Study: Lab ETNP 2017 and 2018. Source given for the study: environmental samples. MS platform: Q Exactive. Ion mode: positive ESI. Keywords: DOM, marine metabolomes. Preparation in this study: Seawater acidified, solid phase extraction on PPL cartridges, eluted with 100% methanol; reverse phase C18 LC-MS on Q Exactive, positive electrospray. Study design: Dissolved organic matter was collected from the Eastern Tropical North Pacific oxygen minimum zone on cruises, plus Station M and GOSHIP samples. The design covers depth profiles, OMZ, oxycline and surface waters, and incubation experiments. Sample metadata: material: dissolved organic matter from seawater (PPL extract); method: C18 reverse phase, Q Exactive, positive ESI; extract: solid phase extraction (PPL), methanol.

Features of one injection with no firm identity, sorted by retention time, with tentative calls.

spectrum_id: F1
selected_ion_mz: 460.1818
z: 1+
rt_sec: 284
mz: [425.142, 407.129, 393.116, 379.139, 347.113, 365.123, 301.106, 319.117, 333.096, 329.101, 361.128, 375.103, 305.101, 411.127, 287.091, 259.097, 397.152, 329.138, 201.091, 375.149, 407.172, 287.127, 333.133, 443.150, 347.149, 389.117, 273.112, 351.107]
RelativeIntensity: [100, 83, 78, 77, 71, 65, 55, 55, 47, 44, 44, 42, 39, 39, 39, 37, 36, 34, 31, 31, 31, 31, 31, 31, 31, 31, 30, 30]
ann: [null, null, null, "C19H23O8+", "C18H19O7+", "C18H21O8+", "C17H17O5+", "C17H19O6+", "C17H17O7+", "C18H17O6+", "C19H21O7+", null, null, "C19H23O10+", null, null, null, "C19H21O5+", "C13H13O2+", null, null, "C17H19O4+", "C18H21O6+", null, "C19H23O6+", null, null, "C17H19O8+"]
Annotation: Ion formula C20H30NO11+; adduct and structure open.

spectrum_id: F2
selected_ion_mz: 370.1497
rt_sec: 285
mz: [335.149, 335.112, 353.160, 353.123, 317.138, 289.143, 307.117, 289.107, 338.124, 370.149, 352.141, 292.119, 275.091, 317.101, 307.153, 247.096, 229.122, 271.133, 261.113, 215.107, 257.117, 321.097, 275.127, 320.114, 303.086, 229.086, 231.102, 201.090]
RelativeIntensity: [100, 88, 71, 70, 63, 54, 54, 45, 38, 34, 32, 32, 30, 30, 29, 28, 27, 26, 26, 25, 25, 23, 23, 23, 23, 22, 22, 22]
ann: [null, "C17H19O7+", null, "C17H21O8+", null, null, "C16H19O6+", "C16H17O5+", "C16H20NO7+", "C17H24NO8+ precursor", null, "C15H18NO5+", "C15H15O5+", "C17H17O6+", null, "C14H15O4+", "C15H17O2+", null, "C15H17O4+", "C14H15O2+", "C16H17O3+", "C16H17O7+", "C16H19O4+", "C16H18NO6+", "C16H15O6+", "C14H13O3+", "C14H15O3+", "C13H13O2+"]
Annotation: Ion formula C17H24NO8+; adduct and structure open.

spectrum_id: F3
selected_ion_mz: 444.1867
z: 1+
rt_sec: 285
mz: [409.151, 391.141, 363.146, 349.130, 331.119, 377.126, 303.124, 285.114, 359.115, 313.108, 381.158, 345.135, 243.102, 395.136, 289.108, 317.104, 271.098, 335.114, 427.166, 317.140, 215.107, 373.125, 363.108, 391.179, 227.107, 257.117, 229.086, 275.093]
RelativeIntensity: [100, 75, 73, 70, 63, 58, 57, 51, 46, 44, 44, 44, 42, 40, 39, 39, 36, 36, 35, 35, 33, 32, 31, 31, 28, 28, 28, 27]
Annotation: Ion formula C20H30NO10+; adduct and structure open. This scan alone may not settle the call.

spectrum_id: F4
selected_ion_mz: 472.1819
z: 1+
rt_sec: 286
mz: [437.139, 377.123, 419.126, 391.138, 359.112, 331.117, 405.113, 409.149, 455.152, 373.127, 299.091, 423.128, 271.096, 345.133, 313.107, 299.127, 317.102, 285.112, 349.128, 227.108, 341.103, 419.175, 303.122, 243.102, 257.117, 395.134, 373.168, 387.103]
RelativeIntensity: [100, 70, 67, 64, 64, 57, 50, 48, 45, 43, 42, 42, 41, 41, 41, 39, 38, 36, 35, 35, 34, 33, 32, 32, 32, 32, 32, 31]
ann: [null, "C19H21O8+", null, "C20H23O8+", "C19H19O7+", "C18H19O6+", null, "C20H25O9+", null, "C20H21O7+", null, "C20H23O10+", null, "C19H21O6+", "C18H17O5+", "C18H19O4+", null, null, "C18H21O7+", "C15H15O2+", "C19H17O6+", null, "C17H19O5+", "C15H15O3+", "C16H17O3+", "C19H23O9+", null, null]
Annotation: Likely formula C21H26O11 ([M+NH4]+, ion C21H30NO11+).

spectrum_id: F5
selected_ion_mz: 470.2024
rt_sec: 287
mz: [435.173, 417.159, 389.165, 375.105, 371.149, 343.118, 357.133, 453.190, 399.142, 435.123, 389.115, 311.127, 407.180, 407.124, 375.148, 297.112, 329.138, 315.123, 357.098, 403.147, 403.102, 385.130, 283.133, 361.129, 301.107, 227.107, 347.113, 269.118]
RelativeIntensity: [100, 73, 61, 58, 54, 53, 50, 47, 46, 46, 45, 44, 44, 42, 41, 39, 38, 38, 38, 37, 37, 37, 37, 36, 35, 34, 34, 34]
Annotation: Ion formula C22H32NO10+; adduct and structure open.

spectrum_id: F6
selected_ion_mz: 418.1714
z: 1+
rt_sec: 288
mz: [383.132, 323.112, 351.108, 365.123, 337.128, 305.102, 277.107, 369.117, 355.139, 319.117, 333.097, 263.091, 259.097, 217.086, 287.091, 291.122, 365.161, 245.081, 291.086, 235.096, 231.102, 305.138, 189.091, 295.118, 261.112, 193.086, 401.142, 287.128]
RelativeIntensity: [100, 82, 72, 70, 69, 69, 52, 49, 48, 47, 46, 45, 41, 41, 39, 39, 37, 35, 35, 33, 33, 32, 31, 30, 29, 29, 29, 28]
ann: [null, "C16H19O7+", "C17H19O8+", "C18H21O8+", "C17H21O7+", "C16H17O6+", "C15H17O5+", "C17H21O9+", "C17H23O8+", "C17H19O6+", "C17H17O7+", null, "C15H15O4+", "C13H13O3+", "C16H15O5+", "C16H19O5+", null, null, "C15H15O6+", "C13H15O4+", null, "C17H21O5+", "C12H13O2+", "C15H19O6+", "C15H17O4+", "C11H13O3+", null, "C17H19O4+"]
Annotation: Likely formula C18H24O10 ([M+NH4]+, ion C18H28NO10+).

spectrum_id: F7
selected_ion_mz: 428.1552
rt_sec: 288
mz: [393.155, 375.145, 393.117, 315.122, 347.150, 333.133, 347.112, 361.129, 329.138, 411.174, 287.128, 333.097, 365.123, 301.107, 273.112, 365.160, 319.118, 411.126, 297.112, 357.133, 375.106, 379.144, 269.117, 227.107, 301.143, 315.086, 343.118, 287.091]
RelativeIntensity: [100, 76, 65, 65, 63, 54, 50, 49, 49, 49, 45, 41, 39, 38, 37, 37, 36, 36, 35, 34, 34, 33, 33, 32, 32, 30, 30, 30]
ann: [null, null, "C19H21O9+", "C18H19O5+", null, "C18H21O6+", "C18H19O7+", null, null, null, "C17H19O4+", "C17H17O7+", "C18H21O8+", "C17H17O5+", "C16H17O4+", null, "C17H19O6+", null, "C18H17O4+", null, "C19H19O8+", null, "C17H17O3+", "C15H15O2+", "C18H21O4+", "C17H15O6+", null, "C16H15O5+"]
Annotation: Likely formula C19H22O10 ([M+NH4]+, ion C19H26NO10+).

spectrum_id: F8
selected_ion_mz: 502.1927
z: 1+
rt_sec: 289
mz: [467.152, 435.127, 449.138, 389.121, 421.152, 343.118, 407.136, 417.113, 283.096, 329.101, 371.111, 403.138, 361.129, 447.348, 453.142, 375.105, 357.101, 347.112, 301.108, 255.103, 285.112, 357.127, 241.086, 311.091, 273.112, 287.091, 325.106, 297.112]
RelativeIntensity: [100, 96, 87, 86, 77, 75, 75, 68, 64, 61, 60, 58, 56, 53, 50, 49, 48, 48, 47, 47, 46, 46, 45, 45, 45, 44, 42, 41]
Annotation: Ion formula C22H32NO12+; adduct and structure open.

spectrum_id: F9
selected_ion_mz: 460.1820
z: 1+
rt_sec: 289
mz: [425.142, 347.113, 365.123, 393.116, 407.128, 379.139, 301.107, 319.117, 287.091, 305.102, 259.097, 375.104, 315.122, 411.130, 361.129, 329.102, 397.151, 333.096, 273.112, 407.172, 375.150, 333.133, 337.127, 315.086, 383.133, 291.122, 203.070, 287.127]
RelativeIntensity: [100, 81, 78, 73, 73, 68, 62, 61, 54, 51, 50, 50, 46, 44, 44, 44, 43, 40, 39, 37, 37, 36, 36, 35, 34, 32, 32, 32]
ann: [null, "C18H19O7+", "C18H21O8+", null, null, "C19H23O8+", "C17H17O5+", "C17H19O6+", null, null, null, null, "C18H19O5+", "C19H23O10+", "C19H21O7+", "C18H17O6+", "C19H25O9+", "C17H17O7+", null, null, null, "C18H21O6+", "C17H21O7+", "C17H15O6+", "C18H23O9+", "C16H19O5+", "C12H11O3+", "C17H19O4+"]
Annotation: Likely formula C20H26O11 ([M+NH4]+, ion C20H30NO11+).

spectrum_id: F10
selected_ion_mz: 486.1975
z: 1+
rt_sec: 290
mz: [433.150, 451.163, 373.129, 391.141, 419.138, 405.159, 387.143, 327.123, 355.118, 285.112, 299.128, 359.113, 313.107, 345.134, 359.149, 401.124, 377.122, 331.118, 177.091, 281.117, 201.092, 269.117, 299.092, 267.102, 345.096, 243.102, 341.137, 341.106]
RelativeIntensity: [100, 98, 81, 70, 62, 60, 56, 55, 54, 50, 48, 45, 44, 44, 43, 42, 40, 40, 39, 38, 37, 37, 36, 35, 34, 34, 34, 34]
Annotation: Ion formula C22H32NO11+; adduct and structure open.

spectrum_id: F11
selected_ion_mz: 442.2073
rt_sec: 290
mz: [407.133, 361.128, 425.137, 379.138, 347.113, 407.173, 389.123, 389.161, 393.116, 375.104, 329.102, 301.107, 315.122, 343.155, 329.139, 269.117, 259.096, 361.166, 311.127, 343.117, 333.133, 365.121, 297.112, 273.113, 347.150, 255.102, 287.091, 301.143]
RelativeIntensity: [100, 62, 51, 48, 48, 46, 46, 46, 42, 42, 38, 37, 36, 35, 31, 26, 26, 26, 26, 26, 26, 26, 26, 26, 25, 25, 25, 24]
ann: [null, "C19H21O7+", null, "C19H23O8+", "C18H19O7+", null, null, "C21H25O7+", null, null, "C18H17O6+", null, "C18H19O5+", "C20H23O5+", "C19H21O5+", null, null, "C20H25O6+", "C19H19O4+", "C19H19O6+", "C18H21O6+", null, "C18H17O4+", null, "C19H23O6+", null, null, "C18H21O4+"]
Annotation: Ion formula C21H32NO9+; adduct and structure open.

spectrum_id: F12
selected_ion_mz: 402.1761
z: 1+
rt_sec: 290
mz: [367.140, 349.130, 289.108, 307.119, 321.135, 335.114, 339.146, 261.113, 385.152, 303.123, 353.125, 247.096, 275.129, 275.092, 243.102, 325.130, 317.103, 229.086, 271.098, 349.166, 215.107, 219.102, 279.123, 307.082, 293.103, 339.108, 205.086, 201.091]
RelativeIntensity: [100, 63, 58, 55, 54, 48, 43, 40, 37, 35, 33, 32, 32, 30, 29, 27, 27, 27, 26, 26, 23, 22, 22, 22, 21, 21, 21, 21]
ann: [null, "C18H21O7+", "C16H17O5+", "C16H19O6+", "C17H21O6+", null, null, "C15H17O4+", null, "C17H19O5+", null, null, "C16H19O4+", "C15H15O5+", "C15H15O3+", null, "C17H17O6+", null, "C16H15O4+", null, "C14H15O2+", "C13H15O3+", "C15H19O5+", "C15H15O7+", null, "C16H19O8+", "C12H13O3+", "C13H13O2+"]
Annotation: Likely formula C18H24O9 ([M+NH4]+, ion C18H28NO9+).

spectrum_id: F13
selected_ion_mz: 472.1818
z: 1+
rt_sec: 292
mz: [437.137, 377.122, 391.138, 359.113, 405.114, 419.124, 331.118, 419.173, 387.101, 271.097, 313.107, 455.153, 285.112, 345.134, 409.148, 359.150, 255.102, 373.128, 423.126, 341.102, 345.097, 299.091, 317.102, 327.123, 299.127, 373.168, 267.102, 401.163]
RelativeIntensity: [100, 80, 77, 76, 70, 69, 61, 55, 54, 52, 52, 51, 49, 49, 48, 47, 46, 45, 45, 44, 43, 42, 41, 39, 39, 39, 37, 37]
ann: [null, "C19H21O8+", "C20H23O8+", "C19H19O7+", null, null, "C18H19O6+", null, null, null, "C18H17O5+", "C21H27O11+", null, "C19H21O6+", "C20H25O9+", "C20H23O6+", "C16H15O3+", "C20H21O7+", null, "C19H17O6+", "C18H17O7+", null, null, "C19H19O5+", "C18H19O4+", null, null, null]
Annotation: Likely formula C21H26O11 ([M+NH4]+, ion C21H30NO11+).

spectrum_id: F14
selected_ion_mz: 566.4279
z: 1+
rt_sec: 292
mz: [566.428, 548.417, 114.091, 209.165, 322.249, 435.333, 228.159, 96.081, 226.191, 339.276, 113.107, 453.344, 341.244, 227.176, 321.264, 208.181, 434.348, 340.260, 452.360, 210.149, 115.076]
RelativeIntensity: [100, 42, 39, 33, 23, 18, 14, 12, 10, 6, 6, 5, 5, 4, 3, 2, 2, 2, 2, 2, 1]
ann: ["C30H56N5O5+ precursor", "C30H54N5O4+", "C6H12NO+", "C12H21N2O+", "C18H32N3O2+", "C24H43N4O3+", "C12H22NO3+", "C6H10N+", "C12H24N3O+", "C18H35N4O2+", "C6H13N2+", "C24H45N4O4+", "C18H33N2O4+", "C12H23N2O2+", null, "C12H22N3+", "C24H44N5O2+", "C18H34N3O3+", null, null, null]
Annotation: Tentatively O=C1CCCCCNC(=O)CCCCCNC(=O)CCCCCNC(=O)CCCCCNC(=O)CCCCCN1 (C30H55N5O5, [M+H]+).
Ranked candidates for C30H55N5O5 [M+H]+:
  O=C1CCCCCNC(=O)CCCCCNC(=O)CCCCCNC(=O)CCCCCNC(=O)CCCCCN1 (0.58)
  none of these (0.42)

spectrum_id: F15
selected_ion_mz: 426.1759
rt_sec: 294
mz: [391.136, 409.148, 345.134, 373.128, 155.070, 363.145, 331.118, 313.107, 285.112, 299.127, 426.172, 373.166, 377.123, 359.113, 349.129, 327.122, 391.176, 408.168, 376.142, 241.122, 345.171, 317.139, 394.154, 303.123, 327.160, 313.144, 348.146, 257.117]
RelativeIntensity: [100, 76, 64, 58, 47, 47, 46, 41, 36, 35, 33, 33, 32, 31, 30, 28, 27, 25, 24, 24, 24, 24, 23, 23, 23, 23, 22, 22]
ann: [null, "C20H25O9+", "C19H21O6+", "C20H21O7+", "C8H11O3+", "C19H23O7+", "C18H19O6+", "C18H17O5+", "C17H17O4+", "C18H19O4+", "C20H28NO9+ precursor", null, "C19H21O8+", "C19H19O7+", "C18H21O7+", "C19H19O5+", null, null, null, "C16H17O2+", null, "C18H21O5+", null, "C17H19O5+", null, "C19H21O4+", null, "C16H17O3+"]
Annotation: Likely formula C20H24O9 ([M+NH4]+, ion C20H28NO9+).

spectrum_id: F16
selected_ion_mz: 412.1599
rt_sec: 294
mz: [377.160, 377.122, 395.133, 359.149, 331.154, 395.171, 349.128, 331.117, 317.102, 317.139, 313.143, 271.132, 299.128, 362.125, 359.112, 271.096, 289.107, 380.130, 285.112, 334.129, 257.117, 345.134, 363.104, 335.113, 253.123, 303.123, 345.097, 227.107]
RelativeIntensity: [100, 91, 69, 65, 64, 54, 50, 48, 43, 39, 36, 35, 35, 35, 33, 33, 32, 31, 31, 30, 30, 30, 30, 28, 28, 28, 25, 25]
ann: [null, "C19H21O8+", "C19H23O9+", null, null, null, "C18H21O7+", "C18H19O6+", "C17H17O6+", "C18H21O5+", null, "C17H19O3+", "C18H19O4+", "C18H20NO7+", "C19H19O7+", "C16H15O4+", "C16H17O5+", null, "C17H17O4+", "C17H20NO6+", "C16H17O3+", null, null, "C17H19O7+", "C17H17O2+", "C17H19O5+", "C18H17O7+", "C15H15O2+"]
Annotation: Ion formula C19H26NO9+; adduct and structure open.

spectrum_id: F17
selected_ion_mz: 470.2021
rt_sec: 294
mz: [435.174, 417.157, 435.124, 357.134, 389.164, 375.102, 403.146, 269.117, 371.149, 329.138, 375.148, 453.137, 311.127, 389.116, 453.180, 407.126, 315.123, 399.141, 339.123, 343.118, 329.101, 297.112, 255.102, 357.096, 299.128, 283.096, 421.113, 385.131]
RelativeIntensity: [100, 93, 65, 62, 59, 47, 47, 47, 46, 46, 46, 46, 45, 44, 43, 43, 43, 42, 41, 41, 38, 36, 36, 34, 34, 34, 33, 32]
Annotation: Likely formula C22H28O10 ([M+NH4]+, ion C22H32NO10+).

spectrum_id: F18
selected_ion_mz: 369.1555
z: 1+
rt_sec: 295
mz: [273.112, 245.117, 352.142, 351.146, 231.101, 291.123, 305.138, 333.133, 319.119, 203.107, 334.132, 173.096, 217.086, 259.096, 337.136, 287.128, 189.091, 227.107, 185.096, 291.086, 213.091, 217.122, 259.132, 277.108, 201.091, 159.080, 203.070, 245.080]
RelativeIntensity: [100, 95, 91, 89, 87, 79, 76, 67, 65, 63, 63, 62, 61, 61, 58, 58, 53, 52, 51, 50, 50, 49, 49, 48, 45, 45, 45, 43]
ann: ["C16H17O4+", "C15H17O3+", null, null, "C14H15O3+", "C16H19O5+", "C17H21O5+", "C18H21O6+", null, "C13H15O2+", null, "C12H13O+", "C13H13O3+", "C15H15O4+", null, "C17H19O4+", "C12H13O2+", "C15H15O2+", "C13H13O+", "C15H15O6+", null, "C14H17O2+", "C16H19O3+", "C15H17O5+", "C13H13O2+", "C11H11O+", "C12H11O3+", null]
Annotation: Likely formula C18H24O8 ([M+H]+, ion C18H25O8+).

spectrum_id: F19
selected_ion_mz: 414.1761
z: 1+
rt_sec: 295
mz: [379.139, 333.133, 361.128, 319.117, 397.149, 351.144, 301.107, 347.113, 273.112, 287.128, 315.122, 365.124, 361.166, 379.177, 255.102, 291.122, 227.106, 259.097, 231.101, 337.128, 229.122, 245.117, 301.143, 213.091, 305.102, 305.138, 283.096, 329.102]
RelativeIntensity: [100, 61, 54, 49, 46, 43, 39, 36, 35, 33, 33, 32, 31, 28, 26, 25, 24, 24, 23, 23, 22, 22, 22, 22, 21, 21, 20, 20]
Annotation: Reads as metal adduct ion.
